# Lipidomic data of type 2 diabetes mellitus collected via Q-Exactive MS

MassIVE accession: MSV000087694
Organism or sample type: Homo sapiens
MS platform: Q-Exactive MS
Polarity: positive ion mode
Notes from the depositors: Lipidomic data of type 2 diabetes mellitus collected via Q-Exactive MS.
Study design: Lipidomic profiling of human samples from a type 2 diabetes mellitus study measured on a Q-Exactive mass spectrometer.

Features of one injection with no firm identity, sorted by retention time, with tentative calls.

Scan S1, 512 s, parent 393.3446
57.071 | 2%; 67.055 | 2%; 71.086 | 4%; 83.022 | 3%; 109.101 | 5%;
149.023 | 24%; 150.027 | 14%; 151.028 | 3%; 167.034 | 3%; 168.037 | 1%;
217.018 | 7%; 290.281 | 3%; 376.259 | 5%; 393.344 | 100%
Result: Fragments with one fitting formula: 149.023 C8H5O3+, 109.101 C8H13+, 67.055 C5H7+. Commonly read as 149.023 (phthalate), though other structures fit.

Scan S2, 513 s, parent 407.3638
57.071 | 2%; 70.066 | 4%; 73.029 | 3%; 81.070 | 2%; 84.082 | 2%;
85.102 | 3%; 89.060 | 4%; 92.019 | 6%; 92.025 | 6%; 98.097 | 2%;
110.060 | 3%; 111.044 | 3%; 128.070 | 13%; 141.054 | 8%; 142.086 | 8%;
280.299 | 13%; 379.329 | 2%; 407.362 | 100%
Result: Fragments with one fitting formula: 142.086 C7H12NO2+, 111.044 C6H7O2+, 110.060 C6H8NO+, 98.097 C6H12N+, 92.025 C4H2N3+, 89.060 C4H9O2+, 85.102 C6H13+, 81.070 C6H9+, 73.029 C3H5O2+, 70.066 C4H8N+. Commonly read as 89.060 (polyethylene glycol unit), 70.066 (proline immonium), though other structures fit.

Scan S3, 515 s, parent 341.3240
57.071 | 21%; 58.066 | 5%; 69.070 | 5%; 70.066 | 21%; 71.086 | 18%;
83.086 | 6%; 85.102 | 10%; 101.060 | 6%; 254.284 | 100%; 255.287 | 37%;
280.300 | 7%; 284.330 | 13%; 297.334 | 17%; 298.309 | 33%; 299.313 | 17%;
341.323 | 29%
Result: Neutral losses: CO2 to 297.334. Fragments with one fitting formula: 101.060 C5H9O2+, 85.102 C6H13+, 83.086 C6H11+, 71.086 C5H11+, 70.066 C4H8N+. Commonly read as 70.066 (proline immonium), though other structures fit.

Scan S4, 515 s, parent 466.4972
57.071 | 9% C4H9+; 58.066 | 4% C3H8N+; 67.055 | 8% C5H7+; 69.071 | 4% C5H9+; 71.050 | 12% C4H7O+;
71.086 | 11% C5H11+; 81.071 | 11% C6H9+; 83.086 | 3% C6H11+; 85.102 | 6% C6H13+; 89.060 | 3%;
92.019 | 4%; 95.086 | 9% C7H11+; 97.102 | 4% C7H13+; 109.102 | 9% C8H13+; 111.081 | 3% C7H11O+;
211.205 | 13%; 267.268 | 40% C18H35O+ (loss of C13H29N); 466.499 | 100% C31H64NO+ precursor
Result: Ion C31H64NO+, likely [M]+ of C31H64NO; structure open. (p = 0.79).
Possible structures for C31H64NO [M]+ (probability): CCCCCCCCCCCCCC(=O)CCCC[N+](C)(C)CCCCCCCCCCC (in silico): 17%; other: 83%

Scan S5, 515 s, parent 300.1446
58.066 | 2% C3H8N+; 62.061 | 1% C2H8NO+; 71.086 | 2% C5H11+; 81.070 | 2% C6H9+; 83.086 | 2% C6H11+;
89.060 | 8% C4H9O2+; 93.058 | 3% C6H7N+•; 96.113 | 2%; 106.065 | 21% C7H8N+ (loss of C7H14O6); 133.086 | 3% C6H13O3+ (loss of C8H9NO3);
140.143 | 2% C9H18N+ (loss of C5H4O6); 155.820 | 2%; 270.709 | 2%; 283.176 | 2%; 289.713 | 2%;
300.144 | 100% C14H22NO6+ precursor
Result: Tentative composition C14H22NO6+. This scan alone may not settle the call. (p = 0.68)

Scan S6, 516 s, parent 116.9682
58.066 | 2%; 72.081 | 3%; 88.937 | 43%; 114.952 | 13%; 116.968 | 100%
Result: Likely inorganic or metal-containing ion. (p = 0.80)

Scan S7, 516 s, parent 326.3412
57.034 | 1% C3H5O+; 57.071 | 5% C4H9+; 69.070 | 1% C5H9+; 71.086 | 4% C5H11+; 74.061 | 23% C3H8NO+;
85.102 | 1% C6H13+; 89.060 | 1%; 98.984 | 7%; 174.993 | 1%; 191.868 | 1%;
282.316 | 4% C19H40N+ (loss of C2H4O); 283.318 | 1%; 326.341 | 100% C21H44NO+ precursor
Result: Ion C21H44NO+, likely [M+H]+ of C21H43NO; structure open. (p = 0.81).
Possible structures for C21H43NO [M+H]+ (probability): N-methyl-N-octadecylacetamide, CCCCCCCCCCCCCCCCCCN(C)C(C)=O: 6%; N-nonadecylacetamide, CCCCCCCCCCCCCCCCCCCNC(C)=O: 5%; other: 89%

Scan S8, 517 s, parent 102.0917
53.003 | 21%; 58.066 | 21% C3H8N+ (loss of C2H4O); 59.050 | 100% C3H7O+ (loss of C2H5N); 60.045 | 20% C2H6NO+ (loss of C3H6); 60.053 | 8%;
60.081 | 4% C3H10N+ (loss of C2H2O); 61.029 | 40%; 72.081 | 8% C4H10N+ (loss of CH2O); 74.097 | 48% C4H12N+ (loss of CO); 84.089 | 7%;
102.092 | 11% C5H12NO+ precursor
Result: Tentative composition C5H12NO+. (p = 0.90)

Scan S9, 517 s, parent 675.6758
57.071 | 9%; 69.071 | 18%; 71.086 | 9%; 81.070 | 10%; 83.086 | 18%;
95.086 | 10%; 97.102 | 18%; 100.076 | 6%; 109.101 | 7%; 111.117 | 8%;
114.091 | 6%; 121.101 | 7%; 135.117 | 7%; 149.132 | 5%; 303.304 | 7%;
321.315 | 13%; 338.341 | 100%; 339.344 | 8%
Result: The ion is C44H87N2O2+.

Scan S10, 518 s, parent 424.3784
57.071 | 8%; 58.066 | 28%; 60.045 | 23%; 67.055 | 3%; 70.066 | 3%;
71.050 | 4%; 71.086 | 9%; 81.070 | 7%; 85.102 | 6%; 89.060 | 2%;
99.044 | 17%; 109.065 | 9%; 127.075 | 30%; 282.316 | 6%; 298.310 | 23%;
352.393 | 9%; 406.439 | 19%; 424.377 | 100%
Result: Fragments with one fitting formula: 127.075 C7H11O2+, 109.065 C7H9O+, 99.044 C5H7O2+, 89.060 C4H9O2+, 85.102 C6H13+, 81.070 C6H9+, 71.086 C5H11+, 71.050 C4H7O+, 70.066 C4H8N+.

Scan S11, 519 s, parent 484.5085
57.071 | 13% C4H9+; 58.066 | 5% C3H8N+; 71.086 | 15% C5H11+; 85.102 | 10% C6H13+; 92.021 | 4%;
98.096 | 10% C6H12N+; 101.060 | 3% C5H9O2+; 109.101 | 37% C8H13+; 111.044 | 4%; 124.048 | 14%;
129.055 | 9%; 340.393 | 3%; 392.424 | 25%; 393.431 | 4%; 448.487 | 13%;
466.498 | 65% C31H64NO+ (loss of H2O); 467.501 | 12%; 484.508 | 100% C31H66NO2+ precursor
Result: Ion C31H66NO2+, likely [M+H]+ of C31H65NO2; structure open. (p = 0.89)

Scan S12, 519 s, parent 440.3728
57.071 | 5% C4H9+; 58.066 | 2% C3H8N+; 67.055 | 14% C5H7+; 71.086 | 3% C5H11+; 81.071 | 2% C6H9+;
85.065 | 32% C5H9O+; 87.045 | 5% C4H7O2+; 93.088 | 2%; 100.076 | 4% C5H10NO+; 111.044 | 2% C6H7O2+;
114.091 | 17% C6H12NO+; 128.070 | 28% C6H10NO2+; 156.065 | 2% C7H10NO3+; 252.268 | 4%; 268.298 | 3%;
310.310 | 12% C20H40NO+ (loss of C6H10O3); 356.314 | 3%; 440.372 | 100% C26H50NO4+ precursor
Result: Tentative composition C26H50NO4+. (p = 0.53)

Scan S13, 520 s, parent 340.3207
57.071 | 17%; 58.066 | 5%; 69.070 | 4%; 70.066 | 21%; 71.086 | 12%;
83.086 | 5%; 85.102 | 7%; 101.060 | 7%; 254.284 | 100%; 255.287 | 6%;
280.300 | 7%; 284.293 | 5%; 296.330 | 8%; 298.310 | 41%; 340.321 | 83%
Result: The ion is C21H42NO2+.

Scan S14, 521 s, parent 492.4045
57.071 | 52% C4H9+; 59.061 | 11%; 71.086 | 95% C5H11+; 81.070 | 7% C6H9+; 85.102 | 100% C6H13+;
99.117 | 14% C7H15+; 100.112 | 14%; 135.080 | 6% C9H11O+; 141.164 | 27% C10H21+; 149.023 | 82% C8H5O3+;
163.148 | 11% C12H19+; 167.034 | 6% C8H7O4+; 187.148 | 6% C14H19+; 205.159 | 23% C14H21O+; 237.184 | 16%;
289.180 | 6%; 307.190 | 6% C18H27O4+ (loss of C12H27N); 447.347 | 16% C28H47O4+ (loss of C2H7N)
Result: Ion C30H54NO4+, likely [M+NH4]+ of C30H50O4; structure open. (p = 0.75).
Possible structures for C30H50O4 [M+NH4]+ (probability): Diundecyl phthalate, CCCCCCCCCCCOC(=O)c1ccccc1C(=O)OCCCCCCCCCCC: 10%; other: 90%

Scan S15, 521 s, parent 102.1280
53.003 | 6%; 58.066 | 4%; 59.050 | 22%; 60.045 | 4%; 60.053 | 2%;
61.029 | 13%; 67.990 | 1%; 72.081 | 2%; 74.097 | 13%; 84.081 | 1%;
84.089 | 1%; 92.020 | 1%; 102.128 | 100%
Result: Tentative composition C6H16N+.

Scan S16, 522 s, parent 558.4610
57.071 | 7% C4H9+; 62.049 | 2%; 62.052 | 5%; 125.071 | 8% C6H9N2O+; 126.055 | 5% C6H8NO2+;
208.144 | 10% C11H18N3O+; 209.128 | 20% C11H17N2O2+; 218.128 | 13% C12H16N3O+; 292.201 | 41%; 484.391 | 5% C30H50N3O2+ (loss of C4H10O);
540.451 | 7%; 558.464 | 100% C34H60N3O3+ precursor
Result: Tentative composition C34H60N3O3+. (p = 0.51)

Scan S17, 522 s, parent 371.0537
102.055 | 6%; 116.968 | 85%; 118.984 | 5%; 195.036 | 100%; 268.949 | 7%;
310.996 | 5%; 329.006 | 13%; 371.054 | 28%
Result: Likely metal adduct ion. (p = 0.78)

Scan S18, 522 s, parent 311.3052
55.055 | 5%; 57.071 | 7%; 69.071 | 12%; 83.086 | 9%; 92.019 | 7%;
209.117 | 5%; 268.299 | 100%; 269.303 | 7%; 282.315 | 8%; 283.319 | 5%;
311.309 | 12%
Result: The ion is C19H39N2O+.

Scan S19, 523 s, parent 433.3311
57.071 | 54% C4H9+; 71.086 | 100% C5H11+; 83.086 | 4% C6H11+; 85.102 | 81% C6H13+; 89.060 | 23%;
92.022 | 7%; 95.086 | 5% C7H11+; 97.102 | 4% C7H13+; 127.148 | 5% C9H19+; 133.085 | 12%;
149.023 | 96% C8H5O3+; 238.999 | 6%; 267.268 | 6% C18H35O+ (loss of C9H10O3)
Result: Ion C27H45O4+, likely [M+H]+ of C27H44O4; structure open. (p = 0.89).
Possible structures for C27H44O4 [M+H]+ (probability): CC(C)CCCCCCCOC(=O)c1ccccc1C(=O)OCCCCCCC(C)C: 14%; 2-O-decyl 1-O-nonyl benzene-1,2-dicarboxylate, CCCCCCCCCCOC(=O)c1ccccc1C(=O)OCCCCCCCCC: 9%; other: 77%

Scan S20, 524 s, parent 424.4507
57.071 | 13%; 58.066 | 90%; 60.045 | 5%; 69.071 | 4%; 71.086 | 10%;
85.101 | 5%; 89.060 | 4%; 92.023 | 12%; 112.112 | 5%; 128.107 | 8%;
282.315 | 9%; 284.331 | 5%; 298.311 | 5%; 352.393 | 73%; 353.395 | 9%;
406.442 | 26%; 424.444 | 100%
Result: Neutral losses: H2O to 406.442. Fragments with one fitting formula: 128.107 C7H14NO+, 112.112 C7H14N+, 85.101 C6H13+, 71.086 C5H11+, 60.045 C2H6NO+.

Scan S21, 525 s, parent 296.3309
55.055 | 4% C4H7+; 57.071 | 8% C4H9+; 67.055 | 3% C5H7+; 69.071 | 11% C5H9+; 71.086 | 6% C5H11+;
81.070 | 2% C6H9+; 83.086 | 10% C6H11+; 92.020 | 8%; 95.086 | 7% C7H11+; 97.102 | 6% C7H13+ (loss of C13H29N);
98.097 | 2% C6H12N+ (loss of C14H30); 109.101 | 3% C8H13+ (loss of C12H29N); 116.968 | 2%; 121.101 | 3%; 123.024 | 7%;
256.264 | 3%; 279.231 | 7%; 296.331 | 100% C20H42N+ precursor
Result: Ion C20H42N+, likely [M+H]+ of C20H41N; structure open. (p = 0.81)

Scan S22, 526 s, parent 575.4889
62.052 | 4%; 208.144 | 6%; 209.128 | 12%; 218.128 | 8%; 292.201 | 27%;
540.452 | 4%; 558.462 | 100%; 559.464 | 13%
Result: Ion C34H63N4O3+, likely [M+NH4]+ of C34H59N3O3; structure open.

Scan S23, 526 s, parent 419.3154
57.071 | 29% C4H9+; 59.061 | 9%; 71.086 | 75% C5H11+; 85.102 | 41% C6H13+; 92.024 | 5%;
149.023 | 100% C8H5O3+; 379.329 | 9%
Result: Ion C26H43O4+, likely [M+H]+ of C26H42O4; structure open. Likely class: Benzene and substituted derivatives. (p = 0.97).
Possible structures for C26H42O4 [M+H]+ (probability): Diisononyl phthalate, CC(C)CCCCCCOC(=O)c1ccccc1C(=O)OCCCCCCC(C)C: 30%; Bis(3,5,5-trimethylhexyl) phthalate, CC(CCOC(=O)c1ccccc1C(=O)OCCC(C)CC(C)(C)C)CC(C)(C)C: 5%; bis(2,4-dimethylheptyl) benzene-1,2-dicarboxylate, CCCC(C)CC(C)COC(=O)c1ccccc1C(=O)OCC(C)CC(C)CCC: 3%; other: 62%

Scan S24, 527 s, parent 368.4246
57.071 | 9% C4H9+; 69.070 | 1% C5H9+; 70.066 | 1%; 71.086 | 10% C5H11+; 81.070 | 1%;
83.086 | 1% C6H11+; 85.102 | 6% C6H13+; 92.019 | 1%; 92.025 | 1%; 95.086 | 1%;
193.020 | 1%; 298.310 | 1%; 326.378 | 12% C22H48N+ (loss of C3H6); 327.381 | 6%; 368.424 | 100% C25H54N+ precursor
Result: Ion C25H54N+, likely [M+H]+ of C25H53N; structure open. (p = 0.71)

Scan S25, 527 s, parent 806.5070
92.020 | 5%; 152.006 | 78% C3H3N3NaO3+; 184.073 | 11% C10H11NNaO+; 203.143 | 14%; 219.174 | 100% C15H23O+;
220.177 | 13%; 241.156 | 26% C12H21N2O3+; 370.173 | 62% C29H22+•; 371.177 | 4%; 588.341 | 13% C33H47N3NaO5+;
806.506 | 97% C48H69N3NaO6+ precursor
Result: Tentatively Irganox 3114, CC(C)(C)c1cc(Cn2c(=O)n(Cc3cc(C(C)(C)C)c(O)c(C(C)(C)C)c3)c(=O)n(Cc3cc(C(C)(C)C)c(O)c(C(C)(C)C)c3)c2=O)cc(C(C)(C)C)c1O (C48H69N3O6, [M+Na]+). Likely class: Benzene and substituted derivatives. (p = 0.69).
Possible structures for C48H69N3O6 [M+Na]+ (probability): Irganox 3114, CC(C)(C)c1cc(Cn2c(=O)n(Cc3cc(C(C)(C)C)c(O)c(C(C)(C)C)c3)c(=O)n(Cc3cc(C(C)(C)C)c(O)c(C(C)(C)C)c3)c2=O)cc(C(C)(C)C)c1O: 69%; other: 31%
